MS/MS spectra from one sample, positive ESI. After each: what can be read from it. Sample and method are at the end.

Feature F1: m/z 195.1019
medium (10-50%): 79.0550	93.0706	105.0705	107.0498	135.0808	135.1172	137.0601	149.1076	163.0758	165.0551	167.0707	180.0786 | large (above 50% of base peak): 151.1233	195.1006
Losses from the precursor: C2H4 to 167.0707, CH4O to 163.0758, C2H4O2 to 135.0808. Small ions: 149.1076 C9H13N2+, 135.1172 C10H15+, 135.0808 C9H11O+, 107.0498 C7H7O+, 105.0705 C8H9+, 93.0706 C7H9+, 79.0550 C6H7+. Retention 495 s.

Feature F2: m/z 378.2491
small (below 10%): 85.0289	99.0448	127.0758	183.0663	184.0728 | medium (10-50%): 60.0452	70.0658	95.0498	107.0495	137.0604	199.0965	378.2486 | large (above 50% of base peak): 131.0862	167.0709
Best ion formula, uncertain: C18H36NO7+. This scan alone may not settle the call. (p = 0.77). Retention 501 s.
Assigned peaks: 378.2486 = precursor; 199.0965 = C10H15O4+ loss of C8H21NO3; 183.0663 = C9H11O4+ loss of C9H25NO3; 167.0709 = C9H11O3+; 137.0604 = C8H9O2+; 131.0862 = C10H11+; 127.0758 = C7H11O2+; 107.0495 = C7H7O+; 99.0448 = C5H7O2+; 95.0498 = C6H7O+; 85.0289 = C4H5O2+

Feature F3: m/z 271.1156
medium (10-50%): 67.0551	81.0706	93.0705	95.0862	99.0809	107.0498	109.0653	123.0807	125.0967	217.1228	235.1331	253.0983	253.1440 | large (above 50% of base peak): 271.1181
Small ions: 125.0967 C8H13O+, 109.0653 C7H9O+, 107.0498 C7H7O+, 99.0809 C6H11O+, 95.0862 C7H11+, 93.0705 C7H9+, 81.0706 C6H9+. Retention 493 s.

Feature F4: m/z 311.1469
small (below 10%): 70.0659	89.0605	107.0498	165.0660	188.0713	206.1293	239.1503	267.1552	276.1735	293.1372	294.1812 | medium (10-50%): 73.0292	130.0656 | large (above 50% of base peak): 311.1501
Losses from the precursor: H2O to 293.1372. Small ions: 130.0656 C9H8N+, 107.0498 C7H7O+, 89.0605 C4H9O2+, 73.0292 C3H5O2+, 70.0659 C4H8N+. Commonly read as 130.0656 (indole methylene), 89.0605 (polyethylene glycol unit), 70.0659 (proline immonium), though other structures fit. Retention 498 s.

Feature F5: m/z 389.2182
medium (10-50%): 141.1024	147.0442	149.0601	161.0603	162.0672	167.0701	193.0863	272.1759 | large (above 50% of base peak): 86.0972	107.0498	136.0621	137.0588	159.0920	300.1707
Small ions: 136.0621 C5H6N5+, 107.0498 C7H7O+, 86.0972 C5H12N+. Commonly read as 136.0621 (protonated adenine), 86.0972 (leucine or isoleucine immonium), though other structures fit. Retention 500 s.

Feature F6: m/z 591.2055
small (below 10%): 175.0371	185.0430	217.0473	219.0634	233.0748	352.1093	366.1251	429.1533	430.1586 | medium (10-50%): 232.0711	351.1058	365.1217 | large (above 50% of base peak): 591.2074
[M+Na]+ of C27H36O13; a weak lead is Citrusin B, COc1cc(C(O)C(CO)Oc2c(OC)cc(C=CCO)cc2OC)ccc1OC1OC(CO)C(O)C(O)C1O or something close to it. Class: Lignan glycosides. (p = 0.60). Retention 500 s.
Assigned peaks: 591.2074 = precursor; 429.1533 = C21H26NaO8+ loss of C6H10O5; 365.1217 = C16H22NaO8+; 351.1058 = C15H20NaO8+; 232.0711 = C11H13NaO4+•; 219.0634 = C10H12NaO4+; 217.0473 = C10H10NaO4+; 185.0430 = C6H10NaO5+; 175.0371 = C8H8NaO3+
Chance of each structure for C27H36O13 [M+Na]+: Citrusin B, COc1cc(C(O)C(CO)Oc2c(OC)cc(C=CCO)cc2OC)ccc1OC1OC(CO)C(O)C(O)C1O 60%; something else 40%

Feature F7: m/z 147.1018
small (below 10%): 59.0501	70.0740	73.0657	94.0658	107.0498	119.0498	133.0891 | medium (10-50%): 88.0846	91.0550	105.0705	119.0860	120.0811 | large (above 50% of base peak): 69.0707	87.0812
Losses from the precursor: C2H4O2 to 87.0812. Small ions: 87.0812 C5H11O+. Retention 498 s.

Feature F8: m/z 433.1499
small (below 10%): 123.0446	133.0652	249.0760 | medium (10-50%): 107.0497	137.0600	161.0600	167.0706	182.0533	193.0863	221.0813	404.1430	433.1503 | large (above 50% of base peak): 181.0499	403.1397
Likely formula C22H24O9 ([M+H]+, ion C22H25O9+). (p = 0.85). Retention 493 s.
Assigned peaks: 433.1503 = precursor; 403.1397 = C21H23O8+ loss of CH2O; 249.0760 = C13H13O5+ loss of C9H12O4; 221.0813 = C12H13O4+; 193.0863 = C11H13O3+; 181.0499 = C9H9O4+; 167.0706 = C9H11O3+; 161.0600 = C10H9O2+; 137.0600 = C8H9O2+; 133.0652 = C9H9O+; 123.0446 = C7H7O2+; 107.0497 = C7H7O+
Chance of each structure for C22H24O9 [M+H]+: C=C(C(=O)c1cc(OC)c(O)c(OC)c1)C(CO)C(=O)c1cc(OC)c(O)c(OC)c1 18%; COc1cc(C2OC(=O)C3C(c4cc(OC)c(O)c(OC)c4)OCC23)cc(OC)c1O (in silico) 9%; something else 73%

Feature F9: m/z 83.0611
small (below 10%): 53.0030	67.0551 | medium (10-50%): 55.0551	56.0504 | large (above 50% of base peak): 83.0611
Best ion formula, uncertain: C4H7N2+. (p = 0.83). Retention 498 s.
Assigned peaks: 83.0611 = precursor; 56.0504 = C3H6N+ loss of HCN
Chance of each structure for C4H6N2 [M+H]+: Fomepizole, Cc1cn[nH]c1 9%; 4-methylimidazole, Cc1cnc[nH]1 7%; 1-Methylimidazole, Cn1ccnc1 5%; 2-Methylimidazole, Cc1ncc[nH]1 4%; something else 75%

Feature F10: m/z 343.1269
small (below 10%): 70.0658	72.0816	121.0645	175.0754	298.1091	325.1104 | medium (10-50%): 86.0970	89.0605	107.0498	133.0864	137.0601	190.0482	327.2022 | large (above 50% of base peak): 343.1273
[M+Na]+ of C16H20N2O5; best candidate, uncertain: Eterobarb, CCC1(c2ccccc2)C(=O)N(COC)C(=O)N(COC)C1=O. Another ion of the same compound would help confirm this. (p = 0.52). Retention 501 s.
Assigned peaks: 343.1273 = precursor; 190.0482 = C8H9NNaO3+ loss of C8H11NO2; 175.0754 = C11H11O2+ loss of C5H9N2NaO3; 137.0601 = C8H9O2+; 133.0864 = C6H13O3+; 121.0645 = C8H9O+; 107.0498 = C7H7O+; 89.0605 = C4H9O2+; 86.0970 = C5H12N+; 72.0816 = C4H10N+; 70.0658 = C4H8N+

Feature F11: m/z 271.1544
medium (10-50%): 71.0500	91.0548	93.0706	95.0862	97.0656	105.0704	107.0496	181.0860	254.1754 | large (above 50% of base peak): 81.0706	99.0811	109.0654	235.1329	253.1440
Likely formula C14H22O5 ([M+H]+, ion C14H23O5+). (p = 0.88). Retention 498 s.
Assigned peaks: 253.1440 = C14H21O4+ loss of H2O; 181.0860 = C10H13O3+ loss of C4H10O2; 109.0654 = C7H9O+ loss of C7H14O4; 107.0496 = C7H7O+ loss of C7H16O4; 105.0704 = C8H9+ loss of C6H14O5; 99.0811 = C6H11O+ loss of C8H12O4; 97.0656 = C6H9O+ loss of C8H14O4; 95.0862 = C7H11+ loss of C7H12O5; 93.0706 = C7H9+ loss of C7H14O5; 91.0548 = C7H7+ loss of C7H16O5; 81.0706 = C6H9+ loss of C8H14O5; 71.0500 = C4H7O+

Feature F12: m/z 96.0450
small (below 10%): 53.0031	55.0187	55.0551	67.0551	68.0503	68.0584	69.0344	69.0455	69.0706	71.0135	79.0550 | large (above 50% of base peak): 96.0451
Best ion formula, uncertain: C5H6NO+. (p = 0.57). Retention 501 s.
Assigned peaks: 96.0451 = precursor; 69.0344 = C4H5O+ loss of HCN; 68.0503 = C4H6N+ loss of CO; 55.0187 = C3H3O+ loss of C2H3N; 53.0031 = C3HO+ loss of C2H5N

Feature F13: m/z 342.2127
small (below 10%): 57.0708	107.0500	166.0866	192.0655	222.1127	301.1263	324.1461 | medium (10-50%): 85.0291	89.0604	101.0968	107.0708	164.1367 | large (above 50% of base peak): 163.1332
[M+NH4]+ of C14H28O8; probably CCCCOCCOCCOC1OC(CO)C(O)C(O)C1O or a near isomer. Class: Organooxygen compounds. (p = 0.71). Retention 494 s.
Assigned peaks: 166.0866 = C9H12NO2+ loss of C5H20O6; 163.1332 = C8H19O3+ loss of C6H13NO5; 107.0708 = C4H11O3+; 107.0500 = C7H7O+; 101.0968 = C6H13O+; 89.0604 = C4H9O2+; 85.0291 = C4H5O2+; 57.0708 = C4H9+
Chance of each structure for C14H28O8 [M+NH4]+: CCCCOCCOCCOC1OC(CO)C(O)C(O)C1O 71%; something else 29%

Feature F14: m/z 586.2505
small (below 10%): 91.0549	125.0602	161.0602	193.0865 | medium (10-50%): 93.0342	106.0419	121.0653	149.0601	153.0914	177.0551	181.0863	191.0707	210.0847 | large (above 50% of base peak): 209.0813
[M+NH4]+ of C27H36O13; a weak lead is Citrusin B, COc1cc(C(O)C(CO)Oc2c(OC)cc(C=CCO)cc2OC)ccc1OC1OC(CO)C(O)C(O)C1O or something close to it. (p = 0.52). Retention 500 s.
Assigned peaks: 209.0813 = C11H13O4+; 193.0865 = C11H13O3+; 191.0707 = C11H11O3+; 181.0863 = C10H13O3+; 177.0551 = C10H9O3+; 161.0602 = C10H9O2+; 153.0914 = C9H13O2+; 149.0601 = C9H9O2+; 125.0602 = C7H9O2+; 121.0653 = C8H9O+; 106.0419 = C7H6O+•; 93.0342 = C6H5O+; 91.0549 = C7H7+
Chance of each structure for C27H36O13 [M+NH4]+: Citrusin B, COc1cc(C(O)C(CO)Oc2c(OC)cc(C=CCO)cc2OC)ccc1OC1OC(CO)C(O)C(O)C1O 30%; Guaiacylglycerol beta-sinapyl ether 7-O-glucoside, COc1cc(C(OC2OC(CO)C(O)C(O)C2O)C(CO)Oc2c(OC)cc(C=CCO)cc2OC)ccc1O 11%; COc1cc(C(O)C(CO)Oc2c(OC)cc(C=CCOC3OC(CO)C(O)C(O)C3O)cc2OC)ccc1O 3%; something else 56%

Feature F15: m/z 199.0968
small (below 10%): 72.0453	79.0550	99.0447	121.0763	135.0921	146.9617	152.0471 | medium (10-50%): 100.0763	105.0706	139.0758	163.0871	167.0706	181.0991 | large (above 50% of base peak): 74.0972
Likely formula C10H14O4 ([M+H]+, ion C10H15O4+). Some main peaks are unassigned, so the spectrum may be mixed. Retention 499 s.

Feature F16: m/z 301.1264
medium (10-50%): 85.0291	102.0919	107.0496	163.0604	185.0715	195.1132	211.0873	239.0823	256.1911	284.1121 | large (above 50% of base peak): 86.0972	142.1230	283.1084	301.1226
Small ions: 142.1230 C8H16NO+, 107.0496 C7H7O+, 102.0919 C5H12NO+, 86.0972 C5H12N+, 85.0291 C4H5O2+. Commonly read as 86.0972 (leucine or isoleucine immonium), though other structures fit. Retention 496 s.

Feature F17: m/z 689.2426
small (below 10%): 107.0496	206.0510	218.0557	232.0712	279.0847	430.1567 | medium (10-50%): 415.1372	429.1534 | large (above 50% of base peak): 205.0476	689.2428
Likely formula C32H42O15 ([M+Na]+, ion C32H42NaO15+). (p = 0.81). Retention 499 s.
Assigned peaks: 689.2428 = precursor; 429.1534 = C21H26NaO8+; 415.1372 = C20H24NaO8+; 279.0847 = C12H16NaO6+; 218.0557 = C10H11NaO4+•; 205.0476 = C9H10NaO4+; 107.0496 = C7H7O+
Chance of each structure for C32H42O15 [M+Na]+: COc1cc(C(O)C(CO)Oc2c(OC)cc(C(O)C(CO)Oc3c(OC)cc(C(O)C(O)CO)cc3OC)cc2OC)ccc1O (in silico) 13%; something else 87%

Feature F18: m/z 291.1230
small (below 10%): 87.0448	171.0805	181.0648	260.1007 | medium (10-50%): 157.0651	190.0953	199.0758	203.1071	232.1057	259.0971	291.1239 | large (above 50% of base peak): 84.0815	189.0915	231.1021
Losses from the precursor: CH4O to 259.0971, C2H4O2 to 231.1021. Small ions: 157.0651 C11H9O+, 87.0448 C4H7O2+, 84.0815 C5H10N+. Commonly read as 84.0815 (lysine or pipecolate immonium), though other structures fit. Retention 496 s.

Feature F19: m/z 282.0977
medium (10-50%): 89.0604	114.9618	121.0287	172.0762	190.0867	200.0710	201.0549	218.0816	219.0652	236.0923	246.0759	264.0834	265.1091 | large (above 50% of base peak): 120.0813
[M+H]+ of C13H15NO6; probably 2-[(1-carboxy-2-phenylethyl)amino]butanedioic acid, O=C(O)CC(NC(Cc1ccccc1)C(=O)O)C(=O)O or a near isomer. Class: Carboxylic acids and derivatives. (p = 0.76). Retention 496 s.
Assigned peaks: 236.0923 = C12H14NO4+ loss of CH2O2; 218.0816 = C12H12NO3+ loss of CH2O2 + H2O; 201.0549 = C12H9O3+ loss of CH7NO3; 200.0710 = C12H10NO2+ loss of CH6O4; 190.0867 = C11H12NO2+ loss of C2H4O4; 172.0762 = C11H10NO+ loss of C2H6O5; 121.0287 = C7H5O2+ loss of C6H11NO4; 120.0813 = C8H10N+ loss of C5H6O6; 89.0604 = C4H9O2+ loss of C9H7NO4

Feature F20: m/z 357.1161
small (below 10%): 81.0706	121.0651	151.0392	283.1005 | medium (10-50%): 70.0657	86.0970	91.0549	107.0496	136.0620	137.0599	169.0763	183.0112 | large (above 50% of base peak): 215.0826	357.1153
Small ions: 136.0620 C5H6N5+, 121.0651 C8H9O+, 107.0496 C7H7O+, 91.0549 C7H7+, 86.0970 C5H12N+, 81.0706 C6H9+, 70.0657 C4H8N+. Commonly read as 136.0620 (protonated adenine), 91.0549 (benzyl or tropylium), 86.0970 (leucine or isoleucine immonium), though other structures fit. Retention 495 s.

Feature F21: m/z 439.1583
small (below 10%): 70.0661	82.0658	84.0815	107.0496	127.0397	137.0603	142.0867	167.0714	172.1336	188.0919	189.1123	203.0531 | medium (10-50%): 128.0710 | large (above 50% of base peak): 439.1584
Small ions: 172.1336 C9H18NO2+, 167.0714 C9H11O3+, 142.0867 C7H12NO2+, 137.0603 C8H9O2+, 128.0710 C6H10NO2+, 127.0397 C6H7O3+, 107.0496 C7H7O+, 84.0815 C5H10N+, 82.0658 C5H8N+. Commonly read as 84.0815 (lysine or pipecolate immonium), though other structures fit. Retention 494 s.

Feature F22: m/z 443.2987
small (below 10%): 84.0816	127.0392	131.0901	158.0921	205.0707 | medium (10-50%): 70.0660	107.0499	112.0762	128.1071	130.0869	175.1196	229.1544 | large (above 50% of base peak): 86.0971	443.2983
Likely formula C20H38N6O5 ([M+H]+, ion C20H39N6O5+). This scan alone may not settle the call. (p = 0.93). Retention 497 s.
Assigned peaks: 443.2983 = precursor; 175.1196 = C6H15N4O2+; 130.0869 = C6H12NO2+; 128.1071 = C7H14NO+; 127.0392 = C6H7O3+; 112.0762 = C6H10NO+; 107.0499 = C7H7O+; 86.0971 = C5H12N+; 84.0816 = C5H10N+; 70.0660 = C4H8N+
Chance of each structure for C20H38N6O5 [M+H]+: Leupeptin acid, CC(=O)NC(CC(C)C)C(=O)NC(CC(C)C)C(=O)NC(CCCN=C(N)N)C(=O)O 30%; something else 70%

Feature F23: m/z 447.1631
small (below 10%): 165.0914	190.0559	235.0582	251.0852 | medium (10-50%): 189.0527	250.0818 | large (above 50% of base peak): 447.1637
[M+Na]+ of C21H28O9; best candidate, uncertain: COc1cc(C(O)C(CO)Oc2c(OC)cc(CC(O)CO)cc2OC)ccc1O. Class: Dibenzylbutane lignans. (p = 0.66). Retention 502 s.
Assigned peaks: 447.1637 = precursor; 250.0818 = C11H15NaO5+•; 235.0582 = C10H12NaO5+; 189.0527 = C9H10NaO3+; 165.0914 = C10H13O2+
Chance of each structure for C21H28O9 [M+Na]+: COc1cc(C(O)C(CO)Oc2c(OC)cc(CC(O)CO)cc2OC)ccc1O 66%; COc1cc(C(O)C(CO)Oc2c(OC)cc(C(C)O)cc2OC)cc(OC)c1O 7%; something else 27%

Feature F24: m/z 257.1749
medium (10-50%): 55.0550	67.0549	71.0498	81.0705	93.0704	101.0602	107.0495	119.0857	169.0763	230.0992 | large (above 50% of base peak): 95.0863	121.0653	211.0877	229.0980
Likely formula C14H24O4 ([M+H]+, ion C14H25O4+). (p = 0.83). Retention 497 s.
Assigned peaks: 121.0653 = C8H9O+ loss of C6H16O3; 119.0857 = C9H11+ loss of C5H14O4; 107.0495 = C7H7O+ loss of C7H18O3; 101.0602 = C5H9O2+ loss of C9H16O2; 95.0863 = C7H11+ loss of C7H14O4; 93.0704 = C7H9+ loss of C7H16O4; 81.0705 = C6H9+ loss of C8H16O4; 71.0498 = C4H7O+ loss of C10H18O3; 67.0549 = C5H7+ loss of C9H18O4; 55.0550 = C4H7+

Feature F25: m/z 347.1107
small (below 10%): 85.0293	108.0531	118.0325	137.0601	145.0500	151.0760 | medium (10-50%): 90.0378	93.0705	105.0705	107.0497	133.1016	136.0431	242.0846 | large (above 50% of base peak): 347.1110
Small ions: 151.0760 C9H11O2+, 145.0500 C6H9O4+, 133.1016 C10H13+, 107.0497 C7H7O+, 105.0705 C8H9+, 93.0705 C7H9+, 85.0293 C4H5O2+. Retention 499 s.

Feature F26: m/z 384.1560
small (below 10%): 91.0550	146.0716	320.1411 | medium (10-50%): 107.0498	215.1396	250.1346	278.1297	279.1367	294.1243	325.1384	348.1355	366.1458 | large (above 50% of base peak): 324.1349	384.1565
Best ion formula, uncertain: C20H22N3O5+. (p = 0.79). Retention 500 s.
Assigned peaks: 384.1565 = precursor; 366.1458 = C20H20N3O4+ loss of H2O; 348.1355 = C20H18N3O3+ loss of 2 H2O; 324.1349 = C18H18N3O3+ loss of C2H4O2; 320.1411 = C19H18N3O2+ loss of CH2O2 + H2O; 294.1243 = C17H16N3O2+ loss of C3H6O3; 278.1297 = C17H16N3O+ loss of C3H6O4; 250.1346 = C16H16N3+ loss of C4H6O5; 146.0716 = C8H8N3+; 107.0498 = C7H7O+; 91.0550 = C7H7+

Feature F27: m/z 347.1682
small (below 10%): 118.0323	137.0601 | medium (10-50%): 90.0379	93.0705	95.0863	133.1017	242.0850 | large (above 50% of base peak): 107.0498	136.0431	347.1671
Small ions: 133.1017 C10H13+, 107.0498 C7H7O+, 95.0863 C7H11+, 93.0705 C7H9+. Retention 496 s.

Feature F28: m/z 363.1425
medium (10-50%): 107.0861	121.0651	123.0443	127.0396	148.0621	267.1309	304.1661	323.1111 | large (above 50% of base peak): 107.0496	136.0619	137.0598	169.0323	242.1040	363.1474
Small ions: 148.0621 C6H6N5+, 127.0396 C6H7O3+, 123.0443 C7H7O2+, 121.0651 C8H9O+, 107.0861 C8H11+, 107.0496 C7H7O+. Retention 497 s.

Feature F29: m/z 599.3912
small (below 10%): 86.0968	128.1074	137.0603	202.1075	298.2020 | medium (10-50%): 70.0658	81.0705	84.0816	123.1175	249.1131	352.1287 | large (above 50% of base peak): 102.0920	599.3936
Small ions: 123.1175 C9H15+, 102.0920 C5H12NO+, 84.0816 C5H10N+, 81.0705 C6H9+, 70.0658 C4H8N+. Commonly read as 84.0816 (lysine or pipecolate immonium), though other structures fit. Ranked ion formulas (unconfirmed): C31H55N2O9+ (72% of fragment height). Retention 500 s.

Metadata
Species: Cyrtopodium glutiniferum
MS platform: Q Exactive Plus
Study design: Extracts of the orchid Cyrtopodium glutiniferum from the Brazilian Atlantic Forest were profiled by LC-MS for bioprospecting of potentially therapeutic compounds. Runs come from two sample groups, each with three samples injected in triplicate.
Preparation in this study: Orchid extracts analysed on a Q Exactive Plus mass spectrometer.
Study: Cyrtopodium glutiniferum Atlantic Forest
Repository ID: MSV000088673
